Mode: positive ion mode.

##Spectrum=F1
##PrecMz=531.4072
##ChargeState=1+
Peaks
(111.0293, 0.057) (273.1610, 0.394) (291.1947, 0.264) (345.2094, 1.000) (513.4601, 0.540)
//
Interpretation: Tentatively CCCCCCCCCCCCOC(=O)CCSCCC(=O)OCCCCCCC(O)CCCCC or a related isomer (C30H58O5S, [M+H]+). It comes off at 48.6 min.
Peak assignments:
345.2094 C18H33O4S+
291.1947 C18H27O3+
111.0293 C2H7O5+
Ranked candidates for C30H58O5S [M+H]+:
0.30 Didodecyl 3,3'-sulphinylbispropionate, CCCCCCCCCCCCOC(=O)CC[S+]([O-])CCC(=O)OCCCCCCCCCCCC
0.11 CCCCCCCCCCCCOC(=O)CCSCCC(=O)OCCCCCCC(O)CCCCC
0.59 other

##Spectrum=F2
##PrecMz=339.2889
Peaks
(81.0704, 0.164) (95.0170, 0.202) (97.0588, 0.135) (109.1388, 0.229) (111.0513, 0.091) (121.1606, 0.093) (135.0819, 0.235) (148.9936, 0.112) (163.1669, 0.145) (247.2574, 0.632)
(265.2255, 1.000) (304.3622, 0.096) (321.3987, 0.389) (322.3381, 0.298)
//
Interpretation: The ion is C21H39O3+. A better scan would help confirm this. Some main peaks are unassigned, so the spectrum may be mixed. It comes off at 46.8 min.

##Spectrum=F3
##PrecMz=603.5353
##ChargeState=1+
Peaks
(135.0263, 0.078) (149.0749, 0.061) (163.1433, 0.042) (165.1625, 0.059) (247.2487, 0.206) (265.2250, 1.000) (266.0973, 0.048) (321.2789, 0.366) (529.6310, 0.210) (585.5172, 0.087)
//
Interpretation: The ion is C39H71O4+. A better scan would help confirm this. Some main peaks are unassigned, so the spectrum may be mixed. It comes off at 47.9 min.

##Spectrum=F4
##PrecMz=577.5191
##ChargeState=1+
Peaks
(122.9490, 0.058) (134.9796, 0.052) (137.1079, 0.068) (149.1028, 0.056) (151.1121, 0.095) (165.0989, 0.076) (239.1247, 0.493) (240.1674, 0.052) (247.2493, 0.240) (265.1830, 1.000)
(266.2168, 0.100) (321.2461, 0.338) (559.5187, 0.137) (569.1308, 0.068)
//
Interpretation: The ion is C37H69O4+. A better scan would help confirm this. Some main peaks are unassigned, so the spectrum may be mixed. It comes off at 47.0 min.

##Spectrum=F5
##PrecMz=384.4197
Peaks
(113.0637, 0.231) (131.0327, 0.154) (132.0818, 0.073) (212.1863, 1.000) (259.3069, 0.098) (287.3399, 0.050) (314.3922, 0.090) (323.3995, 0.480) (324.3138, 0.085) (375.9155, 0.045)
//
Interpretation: Best ion formula, uncertain: C25H54NO+. A better scan would help confirm this. Some main peaks are unassigned, so the spectrum may be mixed. It comes off at 46.8 min.

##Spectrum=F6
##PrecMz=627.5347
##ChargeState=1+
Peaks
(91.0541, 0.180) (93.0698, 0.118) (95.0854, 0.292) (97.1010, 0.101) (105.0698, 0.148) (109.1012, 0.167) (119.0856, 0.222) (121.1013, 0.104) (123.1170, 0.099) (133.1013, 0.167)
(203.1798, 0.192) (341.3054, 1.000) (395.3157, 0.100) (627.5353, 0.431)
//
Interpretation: Best ion formula, uncertain: C41H71O4+. It comes off at 48.7 min.
Peak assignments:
627.5353 precursor
395.3157 C24H43O4+
341.3054 C21H41O3+
203.1798 C15H23+
133.1013 C10H13+
123.1170 C9H15+
121.1013 C9H13+
119.0856 C9H11+
109.1012 C8H13+
105.0698 C8H9+
97.1010 C7H13+
95.0854 C7H11+
93.0698 C7H9+
91.0541 C7H7+

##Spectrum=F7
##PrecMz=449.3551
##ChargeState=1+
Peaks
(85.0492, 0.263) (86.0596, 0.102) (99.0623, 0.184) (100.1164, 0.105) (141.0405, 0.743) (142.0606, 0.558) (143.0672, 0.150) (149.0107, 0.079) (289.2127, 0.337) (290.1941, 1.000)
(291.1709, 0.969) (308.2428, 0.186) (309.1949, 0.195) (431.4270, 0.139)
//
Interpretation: Low-mass fragments fit 142.0606 C5H8N3O2+, 86.0596 C4H8NO+. No formula scored well. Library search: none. It comes off at 46.9 min.

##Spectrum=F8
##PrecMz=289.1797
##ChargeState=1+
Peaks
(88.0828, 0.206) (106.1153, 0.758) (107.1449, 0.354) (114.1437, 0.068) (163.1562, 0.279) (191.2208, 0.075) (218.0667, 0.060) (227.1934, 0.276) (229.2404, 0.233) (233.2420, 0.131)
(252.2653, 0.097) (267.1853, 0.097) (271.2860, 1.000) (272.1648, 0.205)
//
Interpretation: The ion is C18H25O3+. A better scan would help confirm this. Some main peaks are unassigned, so the spectrum may be mixed. It comes off at 46.7 min.

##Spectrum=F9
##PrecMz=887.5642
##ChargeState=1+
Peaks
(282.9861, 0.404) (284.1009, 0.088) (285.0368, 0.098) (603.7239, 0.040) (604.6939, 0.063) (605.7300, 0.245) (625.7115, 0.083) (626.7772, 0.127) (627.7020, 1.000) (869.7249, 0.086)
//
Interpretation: Best ion formula, uncertain: C52H80NaO10+. Some main peaks are unassigned, so the spectrum may be mixed. It comes off at 48.1 min.

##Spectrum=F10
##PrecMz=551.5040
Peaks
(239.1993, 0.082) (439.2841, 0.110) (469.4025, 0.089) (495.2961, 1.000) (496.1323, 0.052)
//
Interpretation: Best ion formula, uncertain: C35H67O4+. Some main peaks are unassigned, so the spectrum may be mixed. It comes off at 46.5 min.

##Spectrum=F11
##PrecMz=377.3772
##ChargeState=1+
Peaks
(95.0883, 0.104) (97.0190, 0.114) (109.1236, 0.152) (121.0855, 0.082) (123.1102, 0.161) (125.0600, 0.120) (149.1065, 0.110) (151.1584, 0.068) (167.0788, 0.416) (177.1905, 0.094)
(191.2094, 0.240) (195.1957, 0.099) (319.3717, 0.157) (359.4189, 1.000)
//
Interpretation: Best ion formula, uncertain: C26H49O+. A better scan would help confirm this. Some main peaks are unassigned, so the spectrum may be mixed. It comes off at 46.8 min.

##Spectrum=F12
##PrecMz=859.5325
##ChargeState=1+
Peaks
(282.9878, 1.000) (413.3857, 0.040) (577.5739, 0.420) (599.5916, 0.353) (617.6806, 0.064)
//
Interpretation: Best ion formula, uncertain: C43H81NaO13P+. A better scan would help confirm this. It comes off at 47.4 min.

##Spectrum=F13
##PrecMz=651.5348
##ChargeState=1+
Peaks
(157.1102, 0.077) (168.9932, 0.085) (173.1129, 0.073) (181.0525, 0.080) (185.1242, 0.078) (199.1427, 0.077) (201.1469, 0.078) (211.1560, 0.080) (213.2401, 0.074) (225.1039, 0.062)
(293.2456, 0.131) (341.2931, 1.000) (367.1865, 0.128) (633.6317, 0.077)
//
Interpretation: The ion is C43H71O4+. A better scan would help confirm this. Some main peaks are unassigned, so the spectrum may be mixed. It comes off at 48.0 min.

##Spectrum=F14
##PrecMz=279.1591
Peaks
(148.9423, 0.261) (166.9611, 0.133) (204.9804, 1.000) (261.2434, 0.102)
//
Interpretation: The ion is C16H23O4+. A better scan would help confirm this. Some main peaks are unassigned, so the spectrum may be mixed. It comes off at 47.2 min.

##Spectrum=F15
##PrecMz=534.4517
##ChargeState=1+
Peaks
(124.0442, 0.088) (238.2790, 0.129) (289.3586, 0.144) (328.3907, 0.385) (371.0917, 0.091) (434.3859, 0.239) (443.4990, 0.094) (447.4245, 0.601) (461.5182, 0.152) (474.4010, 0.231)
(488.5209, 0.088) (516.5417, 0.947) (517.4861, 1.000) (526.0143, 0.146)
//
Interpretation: The ion is C33H60NO4+. A better scan would help confirm this. Some main peaks are unassigned, so the spectrum may be mixed. It comes off at 47.1 min.

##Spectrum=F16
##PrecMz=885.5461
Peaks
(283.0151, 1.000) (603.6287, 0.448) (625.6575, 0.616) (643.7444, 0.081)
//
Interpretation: Ion C45H83NaO13P+, likely [M+Na]+ of C45H83O13P; structure open. Some main peaks are unassigned, so the spectrum may be mixed. It comes off at 48.2 min.

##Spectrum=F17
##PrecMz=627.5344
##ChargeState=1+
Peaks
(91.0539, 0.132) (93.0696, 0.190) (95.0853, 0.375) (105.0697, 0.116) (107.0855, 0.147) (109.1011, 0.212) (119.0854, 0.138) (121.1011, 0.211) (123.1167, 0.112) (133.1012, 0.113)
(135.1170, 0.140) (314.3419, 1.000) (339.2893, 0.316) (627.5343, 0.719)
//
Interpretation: Best ion formula, uncertain: C41H71O4+. It comes off at 47.6 min.
Peak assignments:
627.5343 precursor
339.2893 C21H39O3+
135.1170 C10H15+
133.1012 C10H13+
123.1167 C9H15+
121.1011 C9H13+
119.0854 C9H11+
109.1011 C8H13+
107.0855 C8H11+
105.0697 C8H9+
95.0853 C7H11+
93.0696 C7H9+
91.0539 C7H7+

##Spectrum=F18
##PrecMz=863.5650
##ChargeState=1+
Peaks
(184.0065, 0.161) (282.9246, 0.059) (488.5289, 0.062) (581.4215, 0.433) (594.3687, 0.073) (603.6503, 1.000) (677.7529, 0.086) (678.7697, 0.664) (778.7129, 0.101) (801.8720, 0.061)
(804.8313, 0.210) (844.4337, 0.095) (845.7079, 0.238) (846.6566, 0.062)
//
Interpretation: Best ion formula, uncertain: C45H84O13P+. This ion alone may not settle the call. Some main peaks are unassigned, so the spectrum may be mixed. It comes off at 48.3 min.

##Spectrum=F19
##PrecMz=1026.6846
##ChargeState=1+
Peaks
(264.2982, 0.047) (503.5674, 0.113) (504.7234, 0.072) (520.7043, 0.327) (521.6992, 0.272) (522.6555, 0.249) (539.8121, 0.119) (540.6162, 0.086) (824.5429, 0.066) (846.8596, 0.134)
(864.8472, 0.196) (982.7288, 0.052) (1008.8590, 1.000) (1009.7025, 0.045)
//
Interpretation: Best ion formula, uncertain: C52H98NO18+. What was isolated is the M+2 isotope of that ion. It comes off at 48.9 min.

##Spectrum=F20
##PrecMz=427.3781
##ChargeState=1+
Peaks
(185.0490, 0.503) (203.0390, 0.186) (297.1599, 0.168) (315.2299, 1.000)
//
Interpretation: The ion is C26H51O4+. A better scan would help confirm this. Some main peaks are unassigned, so the spectrum may be mixed. It comes off at 47.2 min.

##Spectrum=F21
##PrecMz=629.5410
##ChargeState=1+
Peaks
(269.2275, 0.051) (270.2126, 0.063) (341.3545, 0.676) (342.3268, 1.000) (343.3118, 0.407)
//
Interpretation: Best ion formula, uncertain: C41H71O4+. What was isolated is the M+2 isotope of that ion. It comes off at 48.8 min.

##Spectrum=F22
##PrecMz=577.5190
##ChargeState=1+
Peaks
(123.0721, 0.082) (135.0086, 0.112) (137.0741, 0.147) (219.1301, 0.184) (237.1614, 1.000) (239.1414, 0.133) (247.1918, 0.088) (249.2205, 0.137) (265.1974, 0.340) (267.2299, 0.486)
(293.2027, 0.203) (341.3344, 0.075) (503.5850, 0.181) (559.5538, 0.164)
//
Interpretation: The ion is C37H69O4+. A better scan would help confirm this. It comes off at 48.1 min.

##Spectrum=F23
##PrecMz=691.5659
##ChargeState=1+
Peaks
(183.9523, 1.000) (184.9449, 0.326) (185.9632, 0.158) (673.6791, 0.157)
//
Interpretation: Likely inorganic or metal-containing ion. It comes off at 49.1 min.

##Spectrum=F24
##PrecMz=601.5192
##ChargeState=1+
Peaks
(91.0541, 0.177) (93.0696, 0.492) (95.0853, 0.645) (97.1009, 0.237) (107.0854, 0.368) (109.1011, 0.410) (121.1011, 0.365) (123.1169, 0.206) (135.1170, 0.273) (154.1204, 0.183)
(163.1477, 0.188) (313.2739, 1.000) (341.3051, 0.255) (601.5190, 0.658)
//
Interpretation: Best ion formula, uncertain: C39H69O4+. It comes off at 47.1 min.
Peak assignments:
601.5190 precursor
341.3051 C21H41O3+
313.2739 C19H37O3+
163.1477 C12H19+
135.1170 C10H15+
123.1169 C9H15+
121.1011 C9H13+
109.1011 C8H13+
107.0854 C8H11+
97.1009 C7H13+
95.0853 C7H11+
93.0696 C7H9+
91.0541 C7H7+

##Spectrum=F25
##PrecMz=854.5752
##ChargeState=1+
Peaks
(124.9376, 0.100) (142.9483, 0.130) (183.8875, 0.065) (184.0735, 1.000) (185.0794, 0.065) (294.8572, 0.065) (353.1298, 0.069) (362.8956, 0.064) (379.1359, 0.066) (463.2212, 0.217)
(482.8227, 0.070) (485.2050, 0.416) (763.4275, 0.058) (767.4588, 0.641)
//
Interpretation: Best ion formula, uncertain: C43H85NO13P+. This ion alone may not settle the call. It comes off at 47.1 min.

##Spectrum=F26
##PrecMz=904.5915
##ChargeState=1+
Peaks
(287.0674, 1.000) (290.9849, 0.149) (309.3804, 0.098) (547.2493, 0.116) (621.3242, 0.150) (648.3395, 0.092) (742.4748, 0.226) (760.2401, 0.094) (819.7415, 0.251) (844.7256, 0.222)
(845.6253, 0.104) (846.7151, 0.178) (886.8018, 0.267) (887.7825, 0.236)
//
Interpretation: Tentatively the lipid PI 38:4 (C47H83O13P, [M+NH4]+). It comes off at 47.8 min.

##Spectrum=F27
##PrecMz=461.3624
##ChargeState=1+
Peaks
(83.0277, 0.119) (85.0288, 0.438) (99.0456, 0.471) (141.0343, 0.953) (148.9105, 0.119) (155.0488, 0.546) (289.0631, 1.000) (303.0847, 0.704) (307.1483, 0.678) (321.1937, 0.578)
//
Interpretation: Best ion formula, uncertain: C29H49O4+. This ion alone may not settle the call. Some main peaks are unassigned, so the spectrum may be mixed. It comes off at 47.6 min.

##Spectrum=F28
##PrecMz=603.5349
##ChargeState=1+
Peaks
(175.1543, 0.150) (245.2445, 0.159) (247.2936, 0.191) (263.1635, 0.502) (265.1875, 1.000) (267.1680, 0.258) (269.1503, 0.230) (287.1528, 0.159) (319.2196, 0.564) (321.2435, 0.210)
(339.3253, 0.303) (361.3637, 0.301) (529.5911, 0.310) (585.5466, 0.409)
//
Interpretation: Best ion formula, uncertain: C39H71O4+. Some main peaks are unassigned, so the spectrum may be mixed. It comes off at 49.0 min.

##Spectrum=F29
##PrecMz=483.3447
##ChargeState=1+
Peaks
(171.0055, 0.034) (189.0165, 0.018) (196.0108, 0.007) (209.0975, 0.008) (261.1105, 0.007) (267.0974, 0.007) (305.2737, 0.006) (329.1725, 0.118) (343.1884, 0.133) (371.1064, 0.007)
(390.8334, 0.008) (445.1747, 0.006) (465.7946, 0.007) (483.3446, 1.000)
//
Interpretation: Tentatively 2-O-(8-methylnonyl) 1-O-undecyl benzene-1,2-dicarboxylate, CCCCCCCCCCCOC(=O)c1ccccc1C(=O)OCCCCCCCC(C)C or a related isomer (C29H48O4, [M+Na]+). Class: Benzene and substituted derivatives. It comes off at 47.2 min.
Peak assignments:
483.3446 precursor
343.1884 C19H28NaO4+
329.1725 C18H26NaO4+
261.1105 C13H18NaO4+
189.0165 C8H6NaO4+
Ranked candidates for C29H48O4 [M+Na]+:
0.27 1-O-decyl 2-O-undecyl benzene-1,2-dicarboxylate, CCCCCCCCCCCOC(=O)c1ccccc1C(=O)OCCCCCCCCCC
0.10 1-O-decyl 2-O-(9-methyldecyl) benzene-1,2-dicarboxylate, CCCCCCCCCCOC(=O)c1ccccc1C(=O)OCCCCCCCCC(C)C
0.07 CC(C)CCCCCCCCOC(=O)c1ccccc1C(=O)OCCCCCCCC(C)C
0.05 2-O-(8-methylnonyl) 1-O-undecyl benzene-1,2-dicarboxylate, CCCCCCCCCCCOC(=O)c1ccccc1C(=O)OCCCCCCCC(C)C
0.51 other

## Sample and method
Sample origin: Homo sapiens
Instrument: LTQ Orbitrap Velos
Study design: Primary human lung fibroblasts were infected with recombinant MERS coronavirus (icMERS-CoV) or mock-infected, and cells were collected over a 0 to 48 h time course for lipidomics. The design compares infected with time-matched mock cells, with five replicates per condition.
Sample: method: lipidomics LC-MS/MS, positive mode, HSS T3, LTQ Orbitrap Velos; time: 36 h; material: primary lung fibroblasts; treatment: icMERS-CoV infection
Dataset: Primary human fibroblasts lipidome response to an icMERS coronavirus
